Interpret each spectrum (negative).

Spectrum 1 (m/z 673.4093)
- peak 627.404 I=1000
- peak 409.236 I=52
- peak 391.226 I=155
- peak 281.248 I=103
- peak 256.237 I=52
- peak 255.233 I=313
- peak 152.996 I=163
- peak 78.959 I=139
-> Losses from the precursor: CH2O2 to 627.404. Tentative formulas, best first: C35H62O10P- 0.60. Assuming C35H62O10P-: assigned ions: 627.404 C34H60O8P-, 409.236 C19H38O7P-, 391.226 C19H36O6P-, 281.248 C18H33O2-, 255.233 C16H31O2-, 152.996 C3H6O5P-, 78.959 O3P-.

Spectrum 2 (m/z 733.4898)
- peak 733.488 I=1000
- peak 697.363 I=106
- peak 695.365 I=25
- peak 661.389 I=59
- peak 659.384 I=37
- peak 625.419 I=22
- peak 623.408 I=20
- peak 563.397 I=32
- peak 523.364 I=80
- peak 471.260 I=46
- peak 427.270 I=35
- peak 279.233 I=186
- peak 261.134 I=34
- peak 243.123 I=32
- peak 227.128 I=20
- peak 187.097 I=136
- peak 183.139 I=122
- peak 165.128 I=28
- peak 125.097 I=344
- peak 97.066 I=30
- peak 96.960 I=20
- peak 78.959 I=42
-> Ion formula probably C42H69O10-.
Peaks:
- 97.066 = C6H9O-
- 125.097 = C8H13O-
- 165.128 = C11H17O-
- 183.139 = C11H19O2-
- 187.097 = C9H15O4-
- 227.128 = C12H19O4-
- 243.123 = C12H19O5-
- 261.134 = C12H21O6-
- 279.233 = C18H31O2-
- 427.270 = C23H39O7-
- 471.260 = C24H39O9-
- 523.364 = C30H51O7-
- 563.397 = C33H55O7- (loss of C9H14O3)
- 733.488 = C42H69O10- precursor

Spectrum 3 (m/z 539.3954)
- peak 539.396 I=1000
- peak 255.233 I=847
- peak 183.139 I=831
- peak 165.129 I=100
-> Ion formula probably C31H55O7-.
Peaks:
- 165.129 = C11H17O-
- 183.139 = C11H19O2-
- 255.233 = C16H31O2-
- 539.396 = C31H55O7- precursor

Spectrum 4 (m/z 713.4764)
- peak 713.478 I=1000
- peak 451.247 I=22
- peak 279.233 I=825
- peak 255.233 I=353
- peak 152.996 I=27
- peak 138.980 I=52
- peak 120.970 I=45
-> Ion formula probably C39H70O9P-.
Peaks:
- 120.970 = C2H2O4P-
- 138.980 = C2H4O5P-
- 255.233 = C16H31O2-
- 279.233 = C18H31O2-
- 713.478 = C39H70O9P- precursor

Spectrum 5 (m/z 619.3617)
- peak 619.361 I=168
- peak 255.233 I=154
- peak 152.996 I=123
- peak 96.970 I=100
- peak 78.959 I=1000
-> A weak lead: PA 28:2;O2, C31H57O10P, [M-H]-.
Peaks:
- 78.959 = O3P-
- 96.970 = H2O4P-
- 152.996 = C3H6O5P-
- 255.233 = C16H31O2-
- 619.361 = C31H56O10P- precursor

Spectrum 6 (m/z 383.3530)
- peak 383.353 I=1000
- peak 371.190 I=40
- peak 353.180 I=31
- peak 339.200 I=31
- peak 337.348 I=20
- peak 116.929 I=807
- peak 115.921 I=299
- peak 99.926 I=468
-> Composition C24H47O3-; not identified further. A better scan would help confirm this.

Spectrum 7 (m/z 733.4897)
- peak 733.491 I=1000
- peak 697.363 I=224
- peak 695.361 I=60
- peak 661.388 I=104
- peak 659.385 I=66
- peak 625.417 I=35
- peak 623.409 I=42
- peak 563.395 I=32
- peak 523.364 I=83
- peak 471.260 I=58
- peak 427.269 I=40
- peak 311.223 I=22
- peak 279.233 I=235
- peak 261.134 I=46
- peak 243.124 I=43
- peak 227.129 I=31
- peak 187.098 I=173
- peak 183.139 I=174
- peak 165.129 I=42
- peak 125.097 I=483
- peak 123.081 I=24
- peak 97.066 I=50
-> Ion formula probably C42H69O10-.
Peaks:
- 97.066 = C6H9O-
- 123.081 = C8H11O-
- 125.097 = C8H13O-
- 165.129 = C11H17O-
- 183.139 = C11H19O2-
- 187.098 = C9H15O4-
- 227.129 = C12H19O4-
- 243.124 = C12H19O5-
- 261.134 = C12H21O6-
- 279.233 = C18H31O2-
- 311.223 = C18H31O4-
- 427.269 = C23H39O7-
- 471.260 = C24H39O9-
- 523.364 = C30H51O7-
- 563.395 = C33H55O7- (loss of C9H14O3)
- 733.491 = C42H69O10- precursor

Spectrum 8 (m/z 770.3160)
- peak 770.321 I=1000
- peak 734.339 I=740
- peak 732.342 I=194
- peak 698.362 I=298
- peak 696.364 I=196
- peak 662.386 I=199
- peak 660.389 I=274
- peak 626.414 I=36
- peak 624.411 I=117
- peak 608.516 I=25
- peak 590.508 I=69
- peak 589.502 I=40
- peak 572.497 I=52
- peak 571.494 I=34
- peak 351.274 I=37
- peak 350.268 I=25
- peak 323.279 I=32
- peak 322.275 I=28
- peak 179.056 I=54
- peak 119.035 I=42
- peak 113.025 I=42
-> Losses from the precursor: HCl to 734.339. Small ions: 119.035 C4H7O4-, 113.025 C5H5O3-.

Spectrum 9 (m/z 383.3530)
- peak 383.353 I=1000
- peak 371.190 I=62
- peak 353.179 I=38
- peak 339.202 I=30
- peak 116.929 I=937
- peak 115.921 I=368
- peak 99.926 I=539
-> Composition C24H47O3-; not identified further. A better scan would help confirm this.

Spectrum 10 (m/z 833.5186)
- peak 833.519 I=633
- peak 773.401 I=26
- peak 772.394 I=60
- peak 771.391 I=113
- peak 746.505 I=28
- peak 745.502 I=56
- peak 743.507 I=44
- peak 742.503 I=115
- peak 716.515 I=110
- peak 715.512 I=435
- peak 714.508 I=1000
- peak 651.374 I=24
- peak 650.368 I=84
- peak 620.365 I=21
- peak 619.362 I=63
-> Composition C43H78O13P-; not identified further. A better scan would help confirm this.

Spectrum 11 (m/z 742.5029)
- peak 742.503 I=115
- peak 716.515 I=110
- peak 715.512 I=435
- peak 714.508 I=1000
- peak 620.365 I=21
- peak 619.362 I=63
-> A weak lead: PS O-34:3, C40H74NO9P, [M-H]-. A better scan would help confirm this.
Peaks:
- 714.508 = C39H73NO8P- (loss of CO)
- 742.503 = C40H73NO9P- precursor

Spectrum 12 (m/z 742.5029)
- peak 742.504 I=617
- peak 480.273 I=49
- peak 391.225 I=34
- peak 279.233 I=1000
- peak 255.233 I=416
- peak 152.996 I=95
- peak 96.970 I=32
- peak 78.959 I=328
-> Ion C40H73NO9P-, likely [M-H]- of C40H74NO9P; structure open.
Peaks:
- 78.959 = O3P-
- 152.996 = C3H6O5P-
- 255.233 = C16H31O2-
- 279.233 = C18H31O2-
- 480.273 = C22H43NO8P-
- 742.504 = C40H73NO9P- precursor
Possible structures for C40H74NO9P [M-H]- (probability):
- CCCCCC=CCC=CCCCCCCCC(=O)OC(COC(=O)CCCCCCCCCCCCCCC)COP(=O)(O)OCCNC=O (in silico): 0.06
- CCCCCC=CCC=CCCCCCCCC(=O)OC(COC(=O)CCCCCCCCCCCCCCC)COP(=O)(O)OCC(N)C=O (in silico): 0.03
- none of these: 0.91

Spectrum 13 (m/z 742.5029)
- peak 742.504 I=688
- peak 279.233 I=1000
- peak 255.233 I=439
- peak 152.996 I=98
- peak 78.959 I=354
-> Ion C40H73NO9P-, likely [M-H]- of C40H74NO9P; structure open.
Peaks:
- 78.959 = O3P-
- 152.996 = C3H6O5P-
- 255.233 = C16H31O2-
- 279.233 = C18H31O2-
- 742.504 = C40H73NO9P- precursor
Possible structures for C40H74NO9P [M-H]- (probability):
- CCCCCC=CCC=CCCCCCCCC(=O)OC(COC(=O)CCCCCCCCCCCCCCC)COP(=O)(O)OCCNC=O (in silico): 0.06
- CCCCCC=CCC=CCCCCCCCC(=O)OC(COC(=O)CCCCCCCCCCCCCCC)COP(=O)(O)OCC(N)C=O (in silico): 0.03
- none of these: 0.91

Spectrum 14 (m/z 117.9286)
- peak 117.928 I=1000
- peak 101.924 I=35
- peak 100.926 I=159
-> Reads as inorganic or metal-containing ion. A better scan would help confirm this.

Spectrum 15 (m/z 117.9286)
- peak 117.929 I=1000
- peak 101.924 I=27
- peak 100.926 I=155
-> Reads as inorganic or metal-containing ion. A better scan would help confirm this.

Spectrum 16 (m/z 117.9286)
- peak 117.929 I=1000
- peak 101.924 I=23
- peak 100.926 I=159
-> Reads as inorganic or metal-containing ion. A better scan would help confirm this.

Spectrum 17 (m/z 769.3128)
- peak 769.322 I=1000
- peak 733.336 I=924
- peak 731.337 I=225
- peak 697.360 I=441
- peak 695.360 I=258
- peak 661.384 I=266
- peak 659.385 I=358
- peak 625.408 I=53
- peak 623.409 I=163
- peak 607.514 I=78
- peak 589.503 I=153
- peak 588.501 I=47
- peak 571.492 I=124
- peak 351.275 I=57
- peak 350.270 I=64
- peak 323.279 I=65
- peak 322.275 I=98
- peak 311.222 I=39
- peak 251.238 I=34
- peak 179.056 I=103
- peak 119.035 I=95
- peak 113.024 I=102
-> Losses from the precursor: HCl to 733.336. Small ions: 119.035 C4H7O4-, 113.024 C5H5O3-.

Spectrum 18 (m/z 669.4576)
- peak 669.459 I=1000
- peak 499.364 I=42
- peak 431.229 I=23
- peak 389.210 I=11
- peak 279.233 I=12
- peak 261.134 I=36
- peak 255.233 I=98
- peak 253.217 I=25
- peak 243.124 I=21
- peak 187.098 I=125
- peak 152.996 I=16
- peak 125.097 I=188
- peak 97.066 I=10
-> Ion formula probably C37H65O10-.
Peaks:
- 97.066 = C6H9O-
- 125.097 = C8H13O-
- 187.098 = C9H15O4-
- 243.124 = C12H19O5-
- 253.217 = C16H29O2-
- 255.233 = C16H31O2-
- 261.134 = C12H21O6-
- 279.233 = C18H31O2-
- 431.229 = C21H35O9-
- 499.364 = C28H51O7- (loss of C9H14O3)
- 669.459 = C37H65O10- precursor

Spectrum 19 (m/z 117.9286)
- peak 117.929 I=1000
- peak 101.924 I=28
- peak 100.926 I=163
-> Reads as inorganic or metal-containing ion. A better scan would help confirm this.

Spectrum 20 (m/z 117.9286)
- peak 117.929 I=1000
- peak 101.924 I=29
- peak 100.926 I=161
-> Reads as inorganic or metal-containing ion. A better scan would help confirm this.

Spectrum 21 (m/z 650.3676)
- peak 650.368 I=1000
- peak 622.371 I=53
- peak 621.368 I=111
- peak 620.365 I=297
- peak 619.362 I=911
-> Ion formula probably C31H57NO11P-. A better scan would help confirm this.

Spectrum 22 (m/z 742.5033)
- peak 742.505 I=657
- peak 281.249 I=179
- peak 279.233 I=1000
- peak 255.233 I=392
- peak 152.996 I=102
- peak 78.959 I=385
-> Ion C40H73NO9P-, likely [M-H]- of C40H74NO9P; structure open.
Peaks:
- 78.959 = O3P-
- 152.996 = C3H6O5P-
- 255.233 = C16H31O2-
- 279.233 = C18H31O2-
- 281.249 = C18H33O2-
- 742.505 = C40H73NO9P- precursor
Possible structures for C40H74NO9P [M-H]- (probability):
- CCCCCC=CCC=CCCCCCCCC(=O)OC(COC(=O)CCCCCCCCCCCCCCC)COP(=O)(O)OCCNC=O (in silico): 0.06
- CCCCCC=CCC=CCCCCCCCC(=O)OC(COC(=O)CCCCCCCCCCCCCCC)COP(=O)(O)OCC(N)C=O (in silico): 0.03
- none of these: 0.91
